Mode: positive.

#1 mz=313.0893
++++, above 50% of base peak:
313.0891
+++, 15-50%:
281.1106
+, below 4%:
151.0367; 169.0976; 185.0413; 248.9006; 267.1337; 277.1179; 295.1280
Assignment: Ion C12H18NaO8+, likely [M+Na]+ of C12H18O8; structure open. Eluted at 192 s.

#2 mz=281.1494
++++, above 50% of base peak:
136.0757 [C8H10NO+]; 182.0813 [C9H12NO3+]
+++, 15-50%:
165.0548 [C9H9O3+]; 281.1488 [C14H21N2O4+ precursor]
++, 4-15%:
119.0079 [C2H3N2O4+]; 120.0808 [C8H10N+]; 147.0028
+, below 4%:
91.0543; 104.9920; 118.0581; 119.0489; 135.0393; 174.9688; 235.1432
Assignment: Ion C14H21N2O4+, likely [M+H]+ of C14H20N2O4; structure open. Class: Carboxylic acids and derivatives. Eluted at 203 s.
Candidates for C14H20N2O4 [M+H]+, with the chance of each: Val-Tyr, CC(C)C(N)C(=O)NC(Cc1ccc(O)cc1)C(=O)O, p=13% | 2-(5-aminopentanoylamino)-3-(4-hydroxyphenyl)propanoic acid, NCCCCC(=O)NC(Cc1ccc(O)cc1)C(=O)O, p=9% | Tyrosyl-Valine, CC(C)C(NC(=O)C(N)Cc1ccc(O)cc1)C(=O)O, p=6% | something else, p=72%

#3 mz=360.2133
++++, above 50% of base peak:
86.0965 [C5H12N+]; 185.1648 [C10H21N2O+]
+++, 15-50%:
148.0606 [C5H10NO4+]; 213.1598 [C11H21N2O2+]
++, 4-15%:
247.1291 [C10H19N2O5+]
+, below 4%:
130.0497; 300.0756; 319.0707
Assignment: [M+H]+ of C16H29N3O6; a weak lead is Ile-Val-Glu, CCC(C)C(N)C(=O)NC(C(=O)NC(CCC(=O)O)C(=O)O)C(C)C or something close to it. Class: Polypeptides. Eluted at 230 s.
Candidates for C16H29N3O6 [M+H]+, with the chance of each: Leu-Val-Glu, CC(C)CC(N)C(=O)NC(C(=O)NC(CCC(=O)O)C(=O)O)C(C)C, p=18% | Ile-Val-Glu, CCC(C)C(N)C(=O)NC(C(=O)NC(CCC(=O)O)C(=O)O)C(C)C, p=9% | Val-Leu-Glu, CC(C)CC(NC(=O)C(N)C(C)C)C(=O)NC(CCC(=O)O)C(=O)O, p=4% | something else, p=69%

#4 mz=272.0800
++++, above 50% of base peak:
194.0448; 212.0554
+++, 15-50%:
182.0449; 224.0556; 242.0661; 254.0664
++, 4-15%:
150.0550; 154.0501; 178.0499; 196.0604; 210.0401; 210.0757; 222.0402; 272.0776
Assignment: Likely metal adduct ion. Eluted at 234 s.

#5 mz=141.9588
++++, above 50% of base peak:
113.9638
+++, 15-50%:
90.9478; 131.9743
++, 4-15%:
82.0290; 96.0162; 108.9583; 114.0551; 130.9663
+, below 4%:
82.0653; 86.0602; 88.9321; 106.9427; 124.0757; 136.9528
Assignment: Likely inorganic or metal-containing ion. Eluted at 168 s.

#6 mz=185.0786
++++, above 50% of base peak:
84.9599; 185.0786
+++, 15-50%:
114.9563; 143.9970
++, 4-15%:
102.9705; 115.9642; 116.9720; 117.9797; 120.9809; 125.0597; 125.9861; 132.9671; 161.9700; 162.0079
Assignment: Likely inorganic or metal-containing ion. Eluted at 182 s.

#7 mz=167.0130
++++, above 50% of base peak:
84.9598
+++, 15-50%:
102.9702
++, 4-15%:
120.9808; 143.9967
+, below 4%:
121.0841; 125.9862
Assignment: Likely inorganic or metal-containing ion. Eluted at 220 s.

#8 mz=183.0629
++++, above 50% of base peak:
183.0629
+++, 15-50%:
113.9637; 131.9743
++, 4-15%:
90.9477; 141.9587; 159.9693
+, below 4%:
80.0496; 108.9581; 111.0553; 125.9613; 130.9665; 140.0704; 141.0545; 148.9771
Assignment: Tentative composition C7H12NaO4+. Eluted at 207 s.

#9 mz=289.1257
++++, above 50% of base peak:
289.1252 [C11H22NaO7+ precursor]
+++, 15-50%:
257.0995 [C10H18NaO6+]
++, 4-15%:
90.9766; 111.0439 [C6H7O2+]; 129.0545 [C6H9O3+]; 199.0579 [C7H12NaO5+]; 225.1601
+, below 4%:
115.0386 [C5H7O3+]; 127.0388 [C6H7O3+]; 143.0340 [C6H7O4+]; 180.1017; 253.1546; 257.1486; 271.1647
Assignment: Ion C11H22NaO7+, likely [M+Na]+ of C11H22O7; structure open. Eluted at 194 s.

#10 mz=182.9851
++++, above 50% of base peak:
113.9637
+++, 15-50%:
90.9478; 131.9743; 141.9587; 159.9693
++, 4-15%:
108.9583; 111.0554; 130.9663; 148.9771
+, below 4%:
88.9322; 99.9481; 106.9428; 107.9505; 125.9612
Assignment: Likely inorganic or metal-containing ion. Eluted at 196 s.

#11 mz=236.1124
++++, above 50% of base peak:
159.0653 [C7H11O4+]
++, 4-15%:
122.0600; 129.0548 [C6H9O3+]; 158.0813 [C7H12NO3+]; 176.0917 [C7H14NO4+]; 188.0711; 201.0753 [C9H13O5+]
+, below 4%:
99.0444; 102.0548; 117.0548
Assignment: [M+NH4]+ of C9H14O6, probably triacetin, CC(=O)OCC(COC(C)=O)OC(C)=O. Eluted at 224 s.
Candidates for C9H14O6 [M+NH4]+, with the chance of each: triacetin, CC(=O)OCC(COC(C)=O)OC(C)=O, p=75% | 1,1-diacetyloxypropan-2-yl acetate, CC(=O)OC(C)C(OC(C)=O)OC(C)=O, p=4% | something else, p=21%

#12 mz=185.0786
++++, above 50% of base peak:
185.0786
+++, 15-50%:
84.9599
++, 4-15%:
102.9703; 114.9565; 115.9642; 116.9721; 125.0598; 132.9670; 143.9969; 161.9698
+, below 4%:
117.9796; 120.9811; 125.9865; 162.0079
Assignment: Likely inorganic or metal-containing ion. Eluted at 159 s.

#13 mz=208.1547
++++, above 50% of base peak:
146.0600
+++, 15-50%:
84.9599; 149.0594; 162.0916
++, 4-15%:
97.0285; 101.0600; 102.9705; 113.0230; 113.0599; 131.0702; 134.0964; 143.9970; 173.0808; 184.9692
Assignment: Tentative composition C9H22NO4+. This spectrum alone may not be enough to confirm it. Some main peaks are unassigned, so the spectrum may be mixed. Eluted at 166 s.

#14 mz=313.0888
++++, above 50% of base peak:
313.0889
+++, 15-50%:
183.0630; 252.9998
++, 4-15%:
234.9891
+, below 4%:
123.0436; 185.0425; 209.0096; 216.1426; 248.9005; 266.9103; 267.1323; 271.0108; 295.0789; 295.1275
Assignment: Tentative composition C12H18NaO8+. Another ion of the same compound would help confirm this. Eluted at 223 s.

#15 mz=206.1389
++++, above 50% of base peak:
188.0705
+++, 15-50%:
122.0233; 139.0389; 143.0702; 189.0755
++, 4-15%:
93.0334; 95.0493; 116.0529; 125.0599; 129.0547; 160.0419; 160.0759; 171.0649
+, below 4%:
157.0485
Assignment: Tentative composition C9H20NO4+. Some main peaks are unassigned, so the spectrum may be mixed. Eluted at 212 s.

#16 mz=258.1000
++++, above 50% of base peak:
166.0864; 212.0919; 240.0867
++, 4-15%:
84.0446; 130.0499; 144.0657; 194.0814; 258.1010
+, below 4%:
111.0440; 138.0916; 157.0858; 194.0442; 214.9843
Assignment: By mass alone: 84.0446 C4H6NO+. No formula scored well. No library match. Eluted at 210 s.

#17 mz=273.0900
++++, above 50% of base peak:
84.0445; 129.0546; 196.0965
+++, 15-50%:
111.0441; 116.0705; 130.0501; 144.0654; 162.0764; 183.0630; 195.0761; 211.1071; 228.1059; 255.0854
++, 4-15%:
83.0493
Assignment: By mass alone: 144.0654 C6H10NO3+, 130.0501 C5H8NO3+, 116.0705 C5H10NO2+, 111.0441 C6H7O2+, 84.0445 C4H6NO+, 83.0493 C5H7O+. Commonly read as 84.0445 (glutamate or glutamine fragment), though other structures fit. Formula candidates: C11H17N2O4S+, score 0.36. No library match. Eluted at 198 s.

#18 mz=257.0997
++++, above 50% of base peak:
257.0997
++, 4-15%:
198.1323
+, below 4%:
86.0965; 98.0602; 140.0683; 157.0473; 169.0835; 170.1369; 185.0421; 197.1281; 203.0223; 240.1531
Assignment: Ion formula C10H18NaO6+; adduct and structure open. Another ion of the same compound would help confirm this. Eluted at 157 s.

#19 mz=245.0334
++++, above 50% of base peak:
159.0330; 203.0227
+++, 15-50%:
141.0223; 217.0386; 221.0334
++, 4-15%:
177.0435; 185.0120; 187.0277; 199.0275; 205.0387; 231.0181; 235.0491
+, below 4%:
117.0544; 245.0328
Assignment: Reads as calcium adduct ion (CaC8H13O6+). Eluted at 213 s.

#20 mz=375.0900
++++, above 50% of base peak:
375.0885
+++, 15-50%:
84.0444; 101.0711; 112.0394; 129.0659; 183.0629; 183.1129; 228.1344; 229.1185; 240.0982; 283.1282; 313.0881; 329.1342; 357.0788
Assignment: Ion formula C13H20NaO11+; adduct and structure open. A better scan would help confirm this. Eluted at 228 s.

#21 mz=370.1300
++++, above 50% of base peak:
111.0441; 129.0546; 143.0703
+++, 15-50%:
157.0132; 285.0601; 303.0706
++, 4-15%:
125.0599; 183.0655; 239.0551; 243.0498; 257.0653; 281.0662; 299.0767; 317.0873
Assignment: By mass alone: 125.0599 C7H9O2+. No formula scored well. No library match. Eluted at 212 s.

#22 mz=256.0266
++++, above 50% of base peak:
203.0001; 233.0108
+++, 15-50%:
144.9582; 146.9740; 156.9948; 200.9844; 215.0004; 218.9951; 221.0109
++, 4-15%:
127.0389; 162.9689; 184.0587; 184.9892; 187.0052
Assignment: Reads as iron adduct ion (FeC9H14NO4+). Eluted at 214 s.

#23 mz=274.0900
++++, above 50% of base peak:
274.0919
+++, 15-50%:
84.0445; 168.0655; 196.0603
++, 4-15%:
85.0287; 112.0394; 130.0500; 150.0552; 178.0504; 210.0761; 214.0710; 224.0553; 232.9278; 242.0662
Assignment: By mass alone: 130.0500 C5H8NO3+, 112.0394 C5H6NO2+, 85.0287 C4H5O2+, 84.0445 C4H6NO+. Commonly read as 84.0445 (glutamate or glutamine fragment), though other structures fit. Formula candidates: C9H17NNaO7+, score 0.44. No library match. Eluted at 228 s.

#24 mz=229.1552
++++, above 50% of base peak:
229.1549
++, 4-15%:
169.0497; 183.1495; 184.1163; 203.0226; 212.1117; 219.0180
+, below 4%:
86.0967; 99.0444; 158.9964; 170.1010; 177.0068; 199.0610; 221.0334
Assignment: Tentative composition C11H21N2O3+. This spectrum alone may not be enough to confirm it. Eluted at 169 s.

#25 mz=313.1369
++++, above 50% of base peak:
281.1105 [C11H18N2NaO5+]; 313.1364 [C12H22N2NaO6+ precursor]
+, below 4%:
151.0367; 169.0979; 185.0420; 248.9002; 266.9106; 267.1340; 277.1178; 295.1263 [C12H20N2NaO5+]
Assignment: Ion C12H22N2NaO6+, likely [M+Na]+ of C12H22N2O6; structure open. Class: Carboxylic acids and derivatives. Another ion of the same compound would help confirm this. Eluted at 194 s.

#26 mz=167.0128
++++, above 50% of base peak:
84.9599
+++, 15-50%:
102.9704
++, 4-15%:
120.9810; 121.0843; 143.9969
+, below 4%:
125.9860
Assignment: Likely inorganic or metal-containing ion. Eluted at 160 s.

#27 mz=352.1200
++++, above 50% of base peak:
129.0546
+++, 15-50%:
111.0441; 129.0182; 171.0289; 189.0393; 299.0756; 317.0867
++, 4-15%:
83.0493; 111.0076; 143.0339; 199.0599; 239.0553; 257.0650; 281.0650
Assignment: By mass alone: 111.0076 C5H3O3+, 83.0493 C5H7O+. No formula scored well. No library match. Eluted at 201 s.

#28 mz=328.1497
++++, above 50% of base peak:
102.0550 [C4H8NO2+]; 120.0656 [C4H10NO3+]; 181.0972 [C9H13N2O2+]; 209.0922 [C10H13N2O3+]
+++, 15-50%:
84.0446 [C4H6NO+]; 120.0805 [C8H10N+]; 162.0916 [C10H12NO+]; 166.0863 [C9H12NO2+]; 296.1713
++, 4-15%:
208.0973 [C11H14NO3+]; 209.1276 [C11H17N2O2+]; 237.1235 [C12H17N2O3+]; 292.1174; 328.1507 [C14H22N3O6+ precursor]
Assignment: Ion C14H22N3O6+, likely [M+H]+ of C14H21N3O6; structure open. Eluted at 213 s.

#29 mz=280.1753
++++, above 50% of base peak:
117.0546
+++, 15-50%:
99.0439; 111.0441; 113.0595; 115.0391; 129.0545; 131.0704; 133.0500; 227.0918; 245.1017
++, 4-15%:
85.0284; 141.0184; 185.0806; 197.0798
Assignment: Formula candidates: C12H26NO6+, score 0.66. Assuming C12H26NO6+: fragment formulas: 185.0806 C9H13O4+, 141.0184 C6H5O4+, 133.0500 C5H9O4+, 131.0704 C6H11O3+, 129.0545 C6H9O3+, 117.0546 C5H9O3+, 115.0391 C5H7O3+, 113.0595 C6H9O2+, 111.0441 C6H7O2+, 99.0439 C5H7O2+, 85.0284 C4H5O2+. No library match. Eluted at 200 s.

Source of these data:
Organism or sample type: Serratia plymuthica
Instrument: Q-Exactive
Preparation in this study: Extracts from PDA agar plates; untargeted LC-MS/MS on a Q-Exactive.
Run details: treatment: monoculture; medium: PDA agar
Project: Fusarium - Serratia Interaction
